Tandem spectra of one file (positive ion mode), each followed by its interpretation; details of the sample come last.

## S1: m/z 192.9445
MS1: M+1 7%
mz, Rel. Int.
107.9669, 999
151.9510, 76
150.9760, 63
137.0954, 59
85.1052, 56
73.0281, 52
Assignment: Reads as inorganic or metal-containing ion. A better scan would help confirm this. (p = 0.78). It comes off at 1484 s. Collision energy 30.

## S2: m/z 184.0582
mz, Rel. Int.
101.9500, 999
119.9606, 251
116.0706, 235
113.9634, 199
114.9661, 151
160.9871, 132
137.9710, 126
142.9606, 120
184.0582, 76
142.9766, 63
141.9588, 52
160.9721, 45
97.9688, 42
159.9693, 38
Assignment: Reads as inorganic or metal-containing ion. (p = 0.80) The spectrum may be mixed. It comes off at 1484 s. Collision energy 30.

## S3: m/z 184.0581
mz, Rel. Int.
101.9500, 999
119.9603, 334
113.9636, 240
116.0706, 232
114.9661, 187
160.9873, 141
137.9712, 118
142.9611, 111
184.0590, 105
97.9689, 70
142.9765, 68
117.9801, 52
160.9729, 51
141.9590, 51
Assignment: Reads as inorganic or metal-containing ion. (p = 0.80) The spectrum may be mixed. It comes off at 1480 s. Collision energy 30.

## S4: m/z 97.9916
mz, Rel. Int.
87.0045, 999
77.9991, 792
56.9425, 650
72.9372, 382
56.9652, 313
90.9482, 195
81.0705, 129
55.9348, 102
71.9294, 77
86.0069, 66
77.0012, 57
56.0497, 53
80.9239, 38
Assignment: Reads as magnesium adduct ion (MgC2H4NS+). (p = 0.91) The spectrum may be mixed. It comes off at 1485 s. Collision energy 30.

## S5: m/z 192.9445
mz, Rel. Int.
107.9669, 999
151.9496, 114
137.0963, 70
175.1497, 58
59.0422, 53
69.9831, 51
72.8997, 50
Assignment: Reads as inorganic or metal-containing ion. A better scan would help confirm this. (p = 0.78). It comes off at 1480 s. Collision energy 30.

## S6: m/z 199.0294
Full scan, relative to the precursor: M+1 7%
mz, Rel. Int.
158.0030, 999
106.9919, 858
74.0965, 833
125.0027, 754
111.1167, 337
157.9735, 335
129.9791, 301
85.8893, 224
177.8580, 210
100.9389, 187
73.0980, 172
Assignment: No annotation. It comes off at 1482 s. Collision energy 30.

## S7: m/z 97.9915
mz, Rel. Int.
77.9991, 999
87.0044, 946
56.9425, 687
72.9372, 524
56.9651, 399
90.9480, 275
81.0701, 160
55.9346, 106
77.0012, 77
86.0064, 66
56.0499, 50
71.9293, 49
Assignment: Reads as magnesium adduct ion (MgC2H4NS+). (p = 0.91) The spectrum may be mixed. It comes off at 1477 s. Collision energy 30.

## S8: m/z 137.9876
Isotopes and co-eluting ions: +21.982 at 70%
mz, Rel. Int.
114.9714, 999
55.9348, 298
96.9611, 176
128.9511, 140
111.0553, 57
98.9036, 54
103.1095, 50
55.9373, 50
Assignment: Reads as inorganic or metal-containing ion. (p = 0.80). It comes off at 1482 s. Collision energy 30.

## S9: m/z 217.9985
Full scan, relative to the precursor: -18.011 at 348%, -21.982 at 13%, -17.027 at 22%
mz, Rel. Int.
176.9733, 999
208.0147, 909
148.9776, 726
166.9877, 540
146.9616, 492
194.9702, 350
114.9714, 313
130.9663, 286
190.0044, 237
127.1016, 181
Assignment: Reads as inorganic or metal-containing ion. (p = 0.80). It comes off at 1478 s. Collision energy 30.

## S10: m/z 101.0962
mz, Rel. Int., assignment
55.0546, 999, C4H7+ (C2H6O lost)
83.0861, 735, C6H11+ (H2O lost)
59.0495, 505, C3H7O+ (C3H6 lost)
89.0026, 451, 
56.9650, 329, 
57.0703, 247, C4H9+ (C2H4O lost)
59.9306, 209, 
83.0250, 188, 
101.0966, 174, C6H13O+ (precursor)
Assignment: C6H13O+; most likely C6H12O as [M+H]+. No structure assigned. (p = 0.90) The spectrum may be mixed. It comes off at 1480 s. Collision energy 30.
Structure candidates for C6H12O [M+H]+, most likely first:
0.34 Methyl isobutyl ketone, CC(=O)CC(C)C
0.03 3-Hexen-1-ol, CCC=CCCO
0.03 Ethyl isopropyl ketone, CCC(=O)C(C)C
0.60 other

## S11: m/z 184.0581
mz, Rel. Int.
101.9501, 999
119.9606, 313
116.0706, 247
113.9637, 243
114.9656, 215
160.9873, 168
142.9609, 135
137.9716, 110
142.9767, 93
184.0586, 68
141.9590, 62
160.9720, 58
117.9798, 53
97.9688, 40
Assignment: Reads as inorganic or metal-containing ion. (p = 0.80) The spectrum may be mixed. It comes off at 1476 s. Collision energy 30.

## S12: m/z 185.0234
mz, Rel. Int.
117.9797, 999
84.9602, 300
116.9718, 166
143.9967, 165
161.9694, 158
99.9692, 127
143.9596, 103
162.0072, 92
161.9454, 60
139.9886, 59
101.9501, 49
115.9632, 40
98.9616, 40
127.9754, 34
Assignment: Reads as inorganic or metal-containing ion. (p = 0.80) The spectrum may be mixed. It comes off at 1481 s. Collision energy 30.

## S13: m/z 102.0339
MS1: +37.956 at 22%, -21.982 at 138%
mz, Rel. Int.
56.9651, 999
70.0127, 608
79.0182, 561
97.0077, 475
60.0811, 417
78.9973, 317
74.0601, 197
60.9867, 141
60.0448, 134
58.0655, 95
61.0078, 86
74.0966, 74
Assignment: Not annotated. It comes off at 1477 s. Collision energy 30.

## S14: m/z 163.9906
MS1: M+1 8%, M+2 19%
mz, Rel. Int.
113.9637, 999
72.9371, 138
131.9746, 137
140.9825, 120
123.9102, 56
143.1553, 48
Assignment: Reads as inorganic or metal-containing ion. (p = 0.80). It comes off at 1481 s. Collision energy 30.

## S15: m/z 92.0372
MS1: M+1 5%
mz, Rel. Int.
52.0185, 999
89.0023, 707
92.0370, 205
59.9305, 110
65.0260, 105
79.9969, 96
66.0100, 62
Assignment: Neutral losses: HCN to 65.0260. Fragments with one fitting formula: 52.0185 C3H2N+. It comes off at 1479 s. Collision energy 30.

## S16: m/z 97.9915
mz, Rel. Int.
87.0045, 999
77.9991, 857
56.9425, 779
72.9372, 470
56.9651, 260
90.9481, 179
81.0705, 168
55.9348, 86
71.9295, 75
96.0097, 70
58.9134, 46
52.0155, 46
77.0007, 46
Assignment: Reads as inorganic or metal-containing ion. (p = 0.80) The spectrum may be mixed. It comes off at 1481 s. Collision energy 30.

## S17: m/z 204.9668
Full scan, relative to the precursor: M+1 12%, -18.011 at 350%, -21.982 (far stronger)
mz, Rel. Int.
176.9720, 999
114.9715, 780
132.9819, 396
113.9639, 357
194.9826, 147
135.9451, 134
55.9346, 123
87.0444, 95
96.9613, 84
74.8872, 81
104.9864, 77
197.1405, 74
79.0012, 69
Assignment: Reads as inorganic or metal-containing ion. (p = 0.80). It comes off at 1478 s. Collision energy 30.

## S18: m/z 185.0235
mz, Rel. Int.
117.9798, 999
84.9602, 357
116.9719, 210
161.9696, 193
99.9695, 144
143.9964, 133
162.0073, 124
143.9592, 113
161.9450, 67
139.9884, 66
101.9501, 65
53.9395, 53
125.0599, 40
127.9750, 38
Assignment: Reads as inorganic or metal-containing ion. (p = 0.80) The spectrum may be mixed. It comes off at 1486 s. Collision energy 30.

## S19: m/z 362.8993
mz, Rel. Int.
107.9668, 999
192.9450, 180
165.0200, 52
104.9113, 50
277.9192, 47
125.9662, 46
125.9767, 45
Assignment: Reads as salt cluster ion (N4O12Na5+). (p = 0.97). It comes off at 1479 s. Collision energy 30.

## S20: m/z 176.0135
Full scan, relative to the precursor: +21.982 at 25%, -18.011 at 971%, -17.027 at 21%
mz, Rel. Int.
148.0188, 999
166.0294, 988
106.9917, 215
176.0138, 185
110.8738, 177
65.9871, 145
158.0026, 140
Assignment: Neutral losses: H2O to 158.0026, CO to 148.0188. It comes off at 1477 s. Collision energy 30.

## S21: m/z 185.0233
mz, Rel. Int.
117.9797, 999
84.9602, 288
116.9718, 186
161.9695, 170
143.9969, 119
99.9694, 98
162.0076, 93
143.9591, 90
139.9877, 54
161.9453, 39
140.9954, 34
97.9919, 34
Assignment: Reads as inorganic or metal-containing ion. (p = 0.80) The spectrum may be mixed. It comes off at 1477 s. Collision energy 30.

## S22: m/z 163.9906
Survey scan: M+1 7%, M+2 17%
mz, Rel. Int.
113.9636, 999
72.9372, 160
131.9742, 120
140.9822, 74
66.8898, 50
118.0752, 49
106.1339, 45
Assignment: Reads as inorganic or metal-containing ion. (p = 0.80). It comes off at 1486 s. Collision energy 30.

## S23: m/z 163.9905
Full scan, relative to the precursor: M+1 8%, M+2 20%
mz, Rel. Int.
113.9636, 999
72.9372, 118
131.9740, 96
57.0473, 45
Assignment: Reads as inorganic or metal-containing ion. (p = 0.80). It comes off at 1477 s. Collision energy 30.

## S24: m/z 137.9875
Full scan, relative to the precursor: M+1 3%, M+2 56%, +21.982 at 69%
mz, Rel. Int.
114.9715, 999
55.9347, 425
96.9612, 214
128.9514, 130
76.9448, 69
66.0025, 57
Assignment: Reads as inorganic or metal-containing ion. (p = 0.80). It comes off at 1478 s. Collision energy 30.

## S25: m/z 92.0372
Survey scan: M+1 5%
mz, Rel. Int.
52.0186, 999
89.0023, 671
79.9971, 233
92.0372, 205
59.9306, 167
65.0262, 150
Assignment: Neutral losses: HCN to 65.0262. Fragments with one fitting formula: 52.0186 C3H2N+. It comes off at 1483 s. Collision energy 30.

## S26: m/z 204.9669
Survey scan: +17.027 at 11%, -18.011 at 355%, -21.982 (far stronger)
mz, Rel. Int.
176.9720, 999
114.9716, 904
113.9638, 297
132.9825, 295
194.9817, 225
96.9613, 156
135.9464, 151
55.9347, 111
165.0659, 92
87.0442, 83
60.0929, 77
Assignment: Reads as inorganic or metal-containing ion. (p = 0.80). It comes off at 1482 s. Collision energy 30.

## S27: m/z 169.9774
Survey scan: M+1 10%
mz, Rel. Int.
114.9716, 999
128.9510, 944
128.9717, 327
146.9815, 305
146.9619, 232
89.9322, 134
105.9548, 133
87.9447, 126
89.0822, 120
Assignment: Reads as inorganic or metal-containing ion. (p = 0.80). It comes off at 1484 s. Collision energy 30.

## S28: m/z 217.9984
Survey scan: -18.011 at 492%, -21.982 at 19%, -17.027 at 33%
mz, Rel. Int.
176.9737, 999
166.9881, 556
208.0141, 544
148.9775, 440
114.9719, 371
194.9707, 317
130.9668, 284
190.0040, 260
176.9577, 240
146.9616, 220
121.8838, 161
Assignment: Reads as inorganic or metal-containing ion. (p = 0.80). It comes off at 1483 s. Collision energy 30.

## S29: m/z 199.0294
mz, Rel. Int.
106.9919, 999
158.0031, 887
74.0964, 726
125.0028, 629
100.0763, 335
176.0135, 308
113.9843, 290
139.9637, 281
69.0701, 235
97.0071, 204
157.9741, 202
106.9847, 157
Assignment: No confident match or formula. It comes off at 1478 s. Collision energy 30.

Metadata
Instrument: Thermo Q Exactive Orbitrap
Study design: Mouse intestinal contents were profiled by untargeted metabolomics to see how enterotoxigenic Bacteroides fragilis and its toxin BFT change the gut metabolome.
Run type: pooled QC
This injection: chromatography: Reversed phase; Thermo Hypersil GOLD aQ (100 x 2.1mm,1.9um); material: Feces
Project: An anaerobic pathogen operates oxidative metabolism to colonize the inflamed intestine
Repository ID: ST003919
